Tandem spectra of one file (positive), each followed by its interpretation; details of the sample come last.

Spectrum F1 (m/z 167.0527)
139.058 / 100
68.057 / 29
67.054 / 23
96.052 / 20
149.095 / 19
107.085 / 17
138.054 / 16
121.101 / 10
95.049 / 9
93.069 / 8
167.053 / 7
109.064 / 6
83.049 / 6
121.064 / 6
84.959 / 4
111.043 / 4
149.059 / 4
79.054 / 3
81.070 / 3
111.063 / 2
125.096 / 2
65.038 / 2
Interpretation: The ion is C8H8NO3+. The selected precursor is its M+1 isotope peak. Retention 5.5 min.

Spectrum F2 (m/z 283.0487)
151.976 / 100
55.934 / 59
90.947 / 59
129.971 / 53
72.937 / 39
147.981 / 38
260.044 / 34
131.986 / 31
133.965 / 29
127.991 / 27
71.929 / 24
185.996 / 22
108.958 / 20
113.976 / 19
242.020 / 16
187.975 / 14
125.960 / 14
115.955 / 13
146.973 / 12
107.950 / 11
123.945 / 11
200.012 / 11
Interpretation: Reads as inorganic or metal-containing ion. Retention 6.0 min.

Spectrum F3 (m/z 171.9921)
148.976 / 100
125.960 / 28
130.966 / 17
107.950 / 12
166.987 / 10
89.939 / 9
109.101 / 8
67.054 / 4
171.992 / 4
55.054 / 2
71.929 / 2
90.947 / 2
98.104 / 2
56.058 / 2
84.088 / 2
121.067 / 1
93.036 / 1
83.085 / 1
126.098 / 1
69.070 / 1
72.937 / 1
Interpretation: Reads as inorganic or metal-containing ion. Retention 6.1 min.

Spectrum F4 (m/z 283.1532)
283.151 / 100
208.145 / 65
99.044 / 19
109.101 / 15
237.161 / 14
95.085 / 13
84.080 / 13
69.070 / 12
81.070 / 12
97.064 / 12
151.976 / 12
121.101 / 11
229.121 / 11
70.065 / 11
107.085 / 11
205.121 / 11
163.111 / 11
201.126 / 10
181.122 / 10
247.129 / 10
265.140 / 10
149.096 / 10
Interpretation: Mass differences fit 3 H2O to 229.121, C6H10O5 to 121.101. Small ions: 149.096 C10H13O+, 121.101 C9H13+, 109.101 C8H13+, 107.085 C8H11+, 99.044 C5H7O2+, 95.085 C7H11+, 84.080 C5H10N+, 81.070 C6H9+, 70.065 C4H8N+, 69.070 C5H9+. Often a marker: 84.080 (lysine or pipecolate immonium), 70.065 (proline immonium); isomers are possible. Retention 6.0 min.

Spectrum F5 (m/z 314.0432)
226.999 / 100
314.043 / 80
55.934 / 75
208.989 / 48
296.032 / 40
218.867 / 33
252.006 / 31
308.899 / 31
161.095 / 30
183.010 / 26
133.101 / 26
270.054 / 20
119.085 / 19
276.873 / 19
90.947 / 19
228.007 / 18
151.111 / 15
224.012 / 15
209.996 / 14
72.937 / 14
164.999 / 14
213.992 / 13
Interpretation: Reads as iron adduct ion (FeC12H18O6+). Retention 5.8 min.

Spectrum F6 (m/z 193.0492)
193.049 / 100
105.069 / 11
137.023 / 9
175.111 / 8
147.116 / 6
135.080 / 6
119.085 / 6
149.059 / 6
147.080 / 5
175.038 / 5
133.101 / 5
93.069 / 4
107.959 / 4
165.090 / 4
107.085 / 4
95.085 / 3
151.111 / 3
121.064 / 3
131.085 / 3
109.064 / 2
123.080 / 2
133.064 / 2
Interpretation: Likely formula C10H8O4 ([M+H]+, ion C10H9O4+). Retention 5.5 min.

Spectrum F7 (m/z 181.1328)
181.133 / 100 (C10H17N2O+ (precursor))
140.106 / 11 (C8H14NO+ loss of C2H3N)
121.101 / 6 (C9H13+ loss of CH4N2O)
163.111 / 4
107.085 / 3 (C8H11+ loss of C2H6N2O)
93.069 / 3 (C7H9+ loss of C3H8N2O)
135.080 / 3 (C9H11O+ loss of CH6N2)
164.070 / 3
135.116 / 3
123.080 / 3 (C8H11O+ loss of C2H6N2)
83.060 / 2 (C4H7N2+ loss of C6H10O)
83.085 / 2 (C6H11+ loss of C4H6N2O)
125.059 / 2
153.979 / 2
95.085 / 2 (C7H11+ loss of C3H6N2O)
121.064 / 2 (C8H9O+ loss of C2H8N2)
145.100 / 2
95.049 / 2 (C6H7O+ loss of C4H10N2)
139.075 / 2
163.075 / 2
81.069 / 1 (C6H9+ loss of C4H8N2O)
55.054 / 1 (C4H7+ loss of C6H10N2O)
Interpretation: Best ion formula, uncertain: C10H17N2O+. Retention 5.7 min.

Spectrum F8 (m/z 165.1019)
72.044 / 100 (C3H6NO+ loss of C6H7N)
165.102 / 32 (C9H13N2O+ (precursor))
119.085 / 10
147.080 / 8
123.080 / 5 (C8H11O+ loss of CH2N2)
137.096 / 4
120.044 / 3
95.085 / 3
109.064 / 3
105.069 / 3
95.049 / 3
81.070 / 3
109.101 / 2
93.070 / 2
91.054 / 2
107.085 / 2
138.091 / 2
67.054 / 2
121.101 / 2
137.059 / 2
123.043 / 2
147.116 / 2
Interpretation: [M+H]+ of C9H12N2O; probably Fenuron, CN(C)C(=O)Nc1ccccc1 or a near isomer. Retention 5.6 min.
Ranked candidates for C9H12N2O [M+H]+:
- Fenuron, CN(C)C(=O)Nc1ccccc1 (0.43)
- something else (0.57)

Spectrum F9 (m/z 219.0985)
219.098 / 100 (C11H16NaO3+ (precursor))
173.095 / 8
159.117 / 7
145.101 / 7 (C11H13+ loss of H3NaO3)
95.085 / 6 (C7H11+ loss of C4H5NaO3)
121.100 / 6 (C9H13+ loss of C2H3NaO3)
201.090 / 5
119.084 / 4 (C9H11+ loss of C2H5NaO3)
131.085 / 4 (C10H11+ loss of CH5NaO3)
173.132 / 4
161.095 / 4 (C11H13O+ loss of H3NaO2)
105.069 / 4 (C8H9+ loss of C3H7NaO3)
125.059 / 4 (C7H9O2+ loss of C4H7NaO)
107.085 / 4 (C8H11+ loss of C3H5NaO3)
137.059 / 4 (C8H9O2+ loss of C3H7NaO)
157.100 / 4
177.090 / 4 (C11H13O2+ loss of H3NaO)
177.127 / 3
133.100 / 3 (C10H13+ loss of CH3NaO3)
109.064 / 3 (C7H9O+ loss of C4H7NaO2)
149.096 / 3 (C10H13O+ loss of CH3NaO2)
69.069 / 3 (C5H9+ loss of C6H7NaO3)
Interpretation: Likely formula C11H16O3 ([M+Na]+, ion C11H16NaO3+). Retention 6.0 min.

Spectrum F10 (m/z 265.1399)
265.140 / 100 (C13H22NaO4+ (precursor))
193.119 / 10 (C10H18NaO2+ loss of C3H4O2)
149.095 / 8 (C10H13O+ loss of C3H9NaO3)
247.131 / 5
207.100 / 4
229.121 / 3
205.120 / 3 (C11H18NaO2+ loss of C2H4O2)
99.043 / 2 (C5H7O2+ loss of C8H15NaO2)
123.080 / 2 (C8H11O+ loss of C5H11NaO3)
135.080 / 2 (C9H11O+ loss of C4H11NaO3)
121.100 / 2 (C9H13+ loss of C4H9NaO4)
159.116 / 2 (C12H15+ loss of CH7NaO4)
81.069 / 2 (C6H9+ loss of C7H13NaO4)
95.085 / 2 (C7H11+ loss of C6H11NaO4)
187.111 / 2 (C13H15O+ loss of H7NaO3)
109.064 / 2 (C7H9O+ loss of C6H13NaO3)
145.100 / 2 (C11H13+ loss of C2H9NaO4)
219.137 / 2
119.085 / 2 (C9H11+ loss of C4H11NaO4)
93.069 / 2 (C7H9+ loss of C6H13NaO4)
111.043 / 2 (C6H7O2+ loss of C7H15NaO2)
107.085 / 2 (C8H11+ loss of C5H11NaO4)
Interpretation: Likely formula C13H22O4 ([M+Na]+, ion C13H22NaO4+). Retention 6.1 min.

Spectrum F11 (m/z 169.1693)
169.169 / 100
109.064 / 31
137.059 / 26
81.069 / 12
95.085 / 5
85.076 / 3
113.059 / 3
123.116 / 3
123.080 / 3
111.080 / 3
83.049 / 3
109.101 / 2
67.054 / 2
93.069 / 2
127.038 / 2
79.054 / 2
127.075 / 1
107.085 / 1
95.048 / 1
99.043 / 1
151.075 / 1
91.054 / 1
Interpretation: Small ions: 123.116 C9H15+, 109.101 C8H13+, 95.085 C7H11+, 85.076 C4H9N2+, 81.069 C6H9+, 67.054 C5H7+. Retention 5.7 min.

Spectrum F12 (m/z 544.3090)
382.256 / 100 (C21H36NO5+ loss of C6H10O5)
544.309 / 48 (C27H46NO10+ (precursor))
290.210 / 22 (C18H28NO2+)
91.038 / 4 (C3H7O3+)
85.028 / 4
73.028 / 3
308.220 / 3
61.028 / 3
452.261 / 2
364.246 / 1
69.033 / 1
127.037 / 1
Interpretation: Best ion formula, uncertain: C27H46NO10+. Retention 6.1 min.

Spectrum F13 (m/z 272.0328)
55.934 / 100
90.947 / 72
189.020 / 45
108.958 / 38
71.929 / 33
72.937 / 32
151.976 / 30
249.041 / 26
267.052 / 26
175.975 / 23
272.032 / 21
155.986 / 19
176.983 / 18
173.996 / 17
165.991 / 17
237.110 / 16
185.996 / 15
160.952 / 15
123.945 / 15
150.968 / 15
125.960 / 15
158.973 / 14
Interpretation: Reads as inorganic or metal-containing ion. Retention 6.2 min.

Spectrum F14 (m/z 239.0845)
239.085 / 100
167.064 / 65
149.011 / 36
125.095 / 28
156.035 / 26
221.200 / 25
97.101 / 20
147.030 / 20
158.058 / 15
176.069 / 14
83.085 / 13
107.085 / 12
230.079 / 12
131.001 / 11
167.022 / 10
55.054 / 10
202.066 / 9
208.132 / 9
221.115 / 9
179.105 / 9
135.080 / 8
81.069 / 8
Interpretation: Small ions: 107.085 C8H11+, 97.101 C7H13+, 83.085 C6H11+, 81.069 C6H9+, 55.054 C4H7+. Retention 6.1 min.

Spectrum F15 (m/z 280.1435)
280.143 / 100 (C17H18N3O+ (precursor))
58.065 / 33 (C3H8N+)
195.091 / 20 (C13H11N2+ loss of C4H7NO)
262.179 / 3
262.144 / 1
252.148 / 1
149.022 / 1
133.100 / 1
Interpretation: [M+H]+ of C17H17N3O; a weak lead is CN1CCN2c3ncccc3Cc3ccccc3C2C1=O or something close to it. Retention 5.7 min.
Ranked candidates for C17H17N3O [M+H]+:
- CN1CCN2c3ncccc3Cc3ccccc3C2C1=O (0.44)
- something else (0.56)

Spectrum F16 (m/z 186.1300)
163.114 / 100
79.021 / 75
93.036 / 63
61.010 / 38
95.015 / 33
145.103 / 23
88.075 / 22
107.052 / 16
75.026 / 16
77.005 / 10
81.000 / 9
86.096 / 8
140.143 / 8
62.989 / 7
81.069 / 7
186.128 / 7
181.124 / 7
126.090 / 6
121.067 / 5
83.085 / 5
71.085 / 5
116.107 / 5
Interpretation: Small ions: 140.143 C9H18N+, 86.096 C5H12N+, 83.085 C6H11+, 81.069 C6H9+. Retention 6.1 min.

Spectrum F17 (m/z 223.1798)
192.137 / 100 (C12H18NO+ loss of CH5N)
223.179 / 26 (C13H23N2O+ (precursor))
83.049 / 20 (C5H7O+ loss of C8H16N2)
111.080 / 17 (C7H11O+ loss of C6H12N2)
164.106 / 13 (C10H14NO+ loss of C3H9N)
205.121 / 13
70.065 / 10 (C4H8N+ loss of C9H15NO)
165.090 / 10
93.069 / 9 (C7H9+ loss of C6H14N2O)
121.064 / 9 (C8H9O+ loss of C5H14N2)
95.085 / 8 (C7H11+ loss of C6H12N2O)
187.111 / 8
139.075 / 8
163.111 / 7 (C11H15O+ loss of C2H8N2)
177.126 / 7 (C12H17O+ loss of CH6N2)
159.116 / 7 (C12H15+ loss of CH8N2O)
181.121 / 6
135.116 / 5 (C10H15+ loss of C3H8N2O)
147.080 / 4
121.101 / 3
135.080 / 3
137.095 / 3
Interpretation: Likely formula C13H22N2O ([M+H]+, ion C13H23N2O+). Retention 5.6 min.

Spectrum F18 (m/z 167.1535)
107.085 / 100 (C8H11+ loss of C2H8N2)
167.153 / 76 (C10H19N2+ (precursor))
149.095 / 41
121.101 / 35 (C9H13+ loss of CH6N2)
109.064 / 21
93.069 / 19 (C7H9+ loss of C3H10N2)
139.075 / 14
111.080 / 12
79.054 / 11 (C6H7+ loss of C4H12N2)
55.018 / 10
105.069 / 10
81.069 / 8 (C6H9+ loss of C4H10N2)
139.058 / 7
131.085 / 6
83.085 / 6 (C6H11+ loss of C4H8N2)
111.044 / 5
125.096 / 5
139.111 / 5
95.085 / 5 (C7H11+ loss of C3H8N2)
97.064 / 5
121.064 / 4
84.959 / 4
Interpretation: Best ion formula, uncertain: C10H19N2+. A better scan would help confirm this. Retention 5.6 min.

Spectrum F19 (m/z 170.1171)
170.117 / 100 (C9H16NO2+ (precursor))
146.981 / 31
146.961 / 27
125.095 / 18 (C8H13O+ loss of CH3NO)
128.950 / 17
110.060 / 16 (C6H8NO+ loss of C3H8O)
153.090 / 14 (C9H13O2+ loss of NH3)
107.085 / 13 (C8H11+ loss of CH5NO2)
97.101 / 11 (C7H13+ loss of C2H3NO2)
152.106 / 11 (C9H14NO+ loss of H2O)
83.085 / 9 (C6H11+ loss of C3H5NO2)
55.054 / 9 (C4H7+ loss of C5H9NO2)
131.974 / 9
113.963 / 9
124.111 / 8 (C8H14N+ loss of CH2O2)
123.965 / 8
128.106 / 8 (C7H14NO+ loss of C2H2O)
85.064 / 7 (C5H9O+ loss of C4H7NO)
128.970 / 6
93.069 / 5 (C7H9+ loss of C2H7NO2)
84.044 / 5 (C4H6NO+ loss of C5H10O)
110.096 / 5 (C7H12N+ loss of C2H4O2)
Interpretation: The ion is C9H16NO2+. Retention 5.5 min.

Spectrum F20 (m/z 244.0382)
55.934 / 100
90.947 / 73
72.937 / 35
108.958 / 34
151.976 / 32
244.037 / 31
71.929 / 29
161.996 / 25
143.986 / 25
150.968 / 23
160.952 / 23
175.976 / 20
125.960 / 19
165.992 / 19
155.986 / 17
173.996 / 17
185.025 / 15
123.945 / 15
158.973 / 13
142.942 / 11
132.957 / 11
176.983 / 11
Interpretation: Reads as inorganic or metal-containing ion. Retention 6.2 min.

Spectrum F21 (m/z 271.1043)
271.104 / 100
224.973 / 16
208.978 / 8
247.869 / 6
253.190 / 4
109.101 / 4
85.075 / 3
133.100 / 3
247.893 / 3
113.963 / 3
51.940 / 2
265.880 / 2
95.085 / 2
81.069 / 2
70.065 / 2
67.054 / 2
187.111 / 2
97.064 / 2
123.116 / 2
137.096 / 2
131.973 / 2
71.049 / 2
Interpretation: The ion is C13H16N2NaO3+. Another ion of the same compound would help confirm this. Retention 5.6 min.

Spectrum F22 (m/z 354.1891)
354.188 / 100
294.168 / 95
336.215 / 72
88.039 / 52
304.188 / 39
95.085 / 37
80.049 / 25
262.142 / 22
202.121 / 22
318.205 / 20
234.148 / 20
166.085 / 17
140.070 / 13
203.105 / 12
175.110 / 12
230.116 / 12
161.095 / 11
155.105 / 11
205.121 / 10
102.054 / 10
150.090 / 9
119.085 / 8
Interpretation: Mass differences fit C2H4O2 to 294.168. Small ions: 119.085 C9H11+, 102.054 C4H8NO2+, 95.085 C7H11+, 88.039 C3H6NO2+, 80.049 C5H6N+. Retention 6.2 min.

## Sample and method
Source given for the study: environmental samples
Sample: extract: PPL solid-phase extraction; method: laboratory 16; material: algae extract
Data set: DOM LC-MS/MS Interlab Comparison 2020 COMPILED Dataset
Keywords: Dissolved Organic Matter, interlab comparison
